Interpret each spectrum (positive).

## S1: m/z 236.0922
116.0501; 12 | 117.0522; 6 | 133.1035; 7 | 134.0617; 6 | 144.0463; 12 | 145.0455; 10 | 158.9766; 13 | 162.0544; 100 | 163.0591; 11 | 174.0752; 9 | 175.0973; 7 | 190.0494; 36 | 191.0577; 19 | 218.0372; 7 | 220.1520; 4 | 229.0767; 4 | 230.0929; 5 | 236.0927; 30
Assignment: Ion formula probably C12H14NO4+. The call may need more than this one scan. (p = 0.76). RT = 3.2 min.
Assigned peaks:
236.0927: C12H14NO4+ (precursor)
191.0577: C10H9NO3+•
190.0494: C10H8NO3+ (C2H6O lost)
162.0544: C9H8NO2+ (C3H6O2 lost)
116.0501: C8H6N+

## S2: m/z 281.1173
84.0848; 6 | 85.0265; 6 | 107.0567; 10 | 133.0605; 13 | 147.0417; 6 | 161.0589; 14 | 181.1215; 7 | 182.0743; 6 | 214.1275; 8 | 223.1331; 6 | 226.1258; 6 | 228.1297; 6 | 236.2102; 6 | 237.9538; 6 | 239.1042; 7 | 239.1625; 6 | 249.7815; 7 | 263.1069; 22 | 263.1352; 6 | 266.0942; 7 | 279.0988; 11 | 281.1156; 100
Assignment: Ion formula probably C18H17O3+. RT = 3.2 min

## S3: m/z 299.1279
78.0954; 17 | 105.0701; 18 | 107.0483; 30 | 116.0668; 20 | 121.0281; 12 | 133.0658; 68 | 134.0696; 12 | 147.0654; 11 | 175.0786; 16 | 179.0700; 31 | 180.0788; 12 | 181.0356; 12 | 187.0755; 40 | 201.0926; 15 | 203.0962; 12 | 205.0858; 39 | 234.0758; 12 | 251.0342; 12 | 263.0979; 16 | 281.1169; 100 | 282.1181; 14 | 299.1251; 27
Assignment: Tentatively Enterolactone, O=C1OCC(Cc2cccc(O)c2)C1Cc1cccc(O)c1 (C18H18O4, [M+H]+). (p = 0.58). RT = 3.2 min.
Assigned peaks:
299.1251: C18H19O4+ (precursor)
281.1169: C18H17O3+ (H2O lost)
205.0858: C12H13O3+ (C6H6O lost)
187.0755: C12H11O2+
180.0788: C10H12O3+•
179.0700: C10H11O3+
147.0654: C6H11O4+
121.0281: C7H5O2+
107.0483: C7H7O+
105.0701: C8H9+
Chance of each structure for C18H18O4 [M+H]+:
Enterolactone, O=C1OCC(Cc2cccc(O)c2)C1Cc1cccc(O)c1, p=0.58
other, p=0.42

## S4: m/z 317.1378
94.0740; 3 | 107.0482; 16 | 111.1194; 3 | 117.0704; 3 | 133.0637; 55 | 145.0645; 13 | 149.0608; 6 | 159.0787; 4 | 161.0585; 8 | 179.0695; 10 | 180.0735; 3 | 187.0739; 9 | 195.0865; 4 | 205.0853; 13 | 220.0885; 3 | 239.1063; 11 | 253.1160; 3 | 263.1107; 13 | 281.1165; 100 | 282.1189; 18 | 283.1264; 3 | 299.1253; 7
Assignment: C18H21O5+; most likely C18H20O5 as [M+H]+. No structure assigned. A better scan would help confirm this. (p = 0.73). RT = 3.2 min.
Assigned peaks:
281.1165: C18H17O3+ (2 H2O lost)
239.1063: C16H15O2+ (C2H6O3 lost)
205.0853: C12H13O3+
179.0695: C10H11O3+
161.0585: C10H9O2+
145.0645: C10H9O+
133.0637: C9H9O+
107.0482: C7H7O+

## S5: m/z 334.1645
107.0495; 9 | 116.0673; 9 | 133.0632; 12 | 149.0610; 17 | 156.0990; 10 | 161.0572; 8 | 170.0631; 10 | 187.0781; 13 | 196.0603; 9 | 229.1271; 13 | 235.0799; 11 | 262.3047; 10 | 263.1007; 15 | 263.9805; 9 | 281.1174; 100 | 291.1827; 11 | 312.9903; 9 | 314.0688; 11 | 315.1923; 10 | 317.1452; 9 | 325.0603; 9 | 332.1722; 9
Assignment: Composition C18H24NO5+; not identified further. RT = 3.2 min

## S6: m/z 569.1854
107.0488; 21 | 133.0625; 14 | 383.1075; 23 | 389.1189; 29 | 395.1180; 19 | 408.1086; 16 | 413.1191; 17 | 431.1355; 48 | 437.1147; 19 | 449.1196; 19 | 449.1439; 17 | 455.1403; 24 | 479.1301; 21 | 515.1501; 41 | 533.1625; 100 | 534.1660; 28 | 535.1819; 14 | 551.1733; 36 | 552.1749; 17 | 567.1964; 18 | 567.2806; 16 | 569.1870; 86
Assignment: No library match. No formula scored well. Neutral losses: H2O to 551.1733, 2 H2O to 533.1625. Small ions: 107.0488 C7H7O+. RT = 3.2 min

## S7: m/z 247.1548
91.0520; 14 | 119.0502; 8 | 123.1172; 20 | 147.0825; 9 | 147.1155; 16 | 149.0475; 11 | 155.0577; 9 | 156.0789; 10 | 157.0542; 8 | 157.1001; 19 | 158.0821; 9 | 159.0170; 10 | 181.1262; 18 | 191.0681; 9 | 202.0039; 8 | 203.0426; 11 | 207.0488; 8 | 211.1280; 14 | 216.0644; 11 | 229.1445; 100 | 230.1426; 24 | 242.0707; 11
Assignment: Ion formula probably C12H23O5+. A better scan would help confirm this. RT = 3.4 min

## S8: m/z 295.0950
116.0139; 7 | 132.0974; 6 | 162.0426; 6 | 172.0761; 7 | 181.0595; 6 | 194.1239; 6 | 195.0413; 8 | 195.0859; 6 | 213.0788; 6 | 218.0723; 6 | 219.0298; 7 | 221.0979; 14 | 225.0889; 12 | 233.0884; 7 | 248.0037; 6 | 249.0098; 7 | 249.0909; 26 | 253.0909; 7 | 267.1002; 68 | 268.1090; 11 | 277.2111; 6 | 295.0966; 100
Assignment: Ion formula probably C18H15O4+. A better scan would help confirm this. (p = 0.81). RT = 3.4 min.
Assigned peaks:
295.0966: C18H15O4+ (precursor)
267.1002: C17H15O3+ (CO lost)
249.0909: C17H13O2+ (CH2O2 lost)

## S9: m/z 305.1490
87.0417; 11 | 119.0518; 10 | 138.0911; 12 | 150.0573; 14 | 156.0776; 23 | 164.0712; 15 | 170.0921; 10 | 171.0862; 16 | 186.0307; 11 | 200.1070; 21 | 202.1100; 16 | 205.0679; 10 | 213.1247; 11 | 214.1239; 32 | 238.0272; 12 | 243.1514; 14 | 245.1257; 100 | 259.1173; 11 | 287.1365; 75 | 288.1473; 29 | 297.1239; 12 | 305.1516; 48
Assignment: Ion formula probably C16H21N2O4+. RT = 3.4 min

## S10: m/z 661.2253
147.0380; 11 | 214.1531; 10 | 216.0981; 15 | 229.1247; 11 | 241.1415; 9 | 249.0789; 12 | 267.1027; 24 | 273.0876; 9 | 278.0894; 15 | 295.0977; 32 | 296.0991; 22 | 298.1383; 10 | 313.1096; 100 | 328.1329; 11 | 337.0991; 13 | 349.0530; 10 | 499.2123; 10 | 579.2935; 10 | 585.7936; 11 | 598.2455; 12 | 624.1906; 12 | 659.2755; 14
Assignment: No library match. No formula scored well. RT = 3.4 min

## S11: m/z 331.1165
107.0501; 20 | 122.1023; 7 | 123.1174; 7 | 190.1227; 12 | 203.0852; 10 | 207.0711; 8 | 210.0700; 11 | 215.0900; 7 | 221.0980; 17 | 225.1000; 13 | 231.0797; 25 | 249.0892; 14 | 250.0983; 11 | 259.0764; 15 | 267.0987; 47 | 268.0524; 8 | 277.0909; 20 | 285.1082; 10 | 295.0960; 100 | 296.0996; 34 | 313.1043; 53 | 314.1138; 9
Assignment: Ion formula probably C18H19O6+. Another ion of the same compound would help confirm this. RT = 3.4 min

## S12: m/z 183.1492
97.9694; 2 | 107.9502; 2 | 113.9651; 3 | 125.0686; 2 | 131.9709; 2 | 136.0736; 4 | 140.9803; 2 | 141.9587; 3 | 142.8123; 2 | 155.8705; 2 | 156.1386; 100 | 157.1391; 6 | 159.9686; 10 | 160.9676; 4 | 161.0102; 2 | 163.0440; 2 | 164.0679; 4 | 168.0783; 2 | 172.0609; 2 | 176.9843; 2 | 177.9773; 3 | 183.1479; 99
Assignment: C10H19N2O+; most likely C10H18N2O as [M+H]+. No structure assigned. A better scan would help confirm this. (p = 0.86). RT = 3.5 min.
Assigned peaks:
183.1479: C10H19N2O+ (precursor)
156.1386: C9H18NO+ (HCN lost)

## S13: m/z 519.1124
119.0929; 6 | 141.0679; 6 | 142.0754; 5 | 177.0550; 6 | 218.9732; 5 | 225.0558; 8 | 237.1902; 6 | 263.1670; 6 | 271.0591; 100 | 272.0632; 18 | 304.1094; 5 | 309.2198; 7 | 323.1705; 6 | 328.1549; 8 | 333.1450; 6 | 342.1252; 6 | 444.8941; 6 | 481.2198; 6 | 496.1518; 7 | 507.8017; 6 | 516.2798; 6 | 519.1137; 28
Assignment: Ion formula probably C24H23O13+. (p = 0.70). RT = 3.5 min.
Assigned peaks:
519.1137: C24H23O13+ (precursor)
271.0591: C15H11O5+
177.0550: C10H9O3+

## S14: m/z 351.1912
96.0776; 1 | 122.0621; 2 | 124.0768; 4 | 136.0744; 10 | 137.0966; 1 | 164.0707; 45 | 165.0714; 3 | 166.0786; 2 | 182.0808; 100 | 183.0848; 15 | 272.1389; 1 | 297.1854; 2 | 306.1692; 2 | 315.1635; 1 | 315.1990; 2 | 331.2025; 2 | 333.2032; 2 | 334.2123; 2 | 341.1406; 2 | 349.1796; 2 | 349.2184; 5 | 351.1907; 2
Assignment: C18H27N2O5+; most likely C18H26N2O5 as [M+H]+. No structure assigned. A better scan would help confirm this. (p = 0.77). RT = 3.5 min.
Assigned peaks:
351.1907: C18H27N2O5+ (precursor)
182.0808: C9H12NO3+
164.0707: C9H10NO2+

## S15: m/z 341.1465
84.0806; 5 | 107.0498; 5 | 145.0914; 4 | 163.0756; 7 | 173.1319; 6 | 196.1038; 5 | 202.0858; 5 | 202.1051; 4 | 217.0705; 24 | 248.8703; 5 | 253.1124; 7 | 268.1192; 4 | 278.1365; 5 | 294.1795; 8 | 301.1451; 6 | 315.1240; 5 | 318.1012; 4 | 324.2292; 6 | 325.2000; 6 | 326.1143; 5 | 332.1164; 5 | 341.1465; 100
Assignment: Ion formula probably C17H22N2NaO4+. A better scan would help confirm this. RT = 3.5 min

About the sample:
Organism or sample type: Mus musculus
Instrument: maXis
Preparation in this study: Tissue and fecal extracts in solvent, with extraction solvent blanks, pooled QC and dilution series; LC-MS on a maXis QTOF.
Title: CalTech murine model autism study
MassIVE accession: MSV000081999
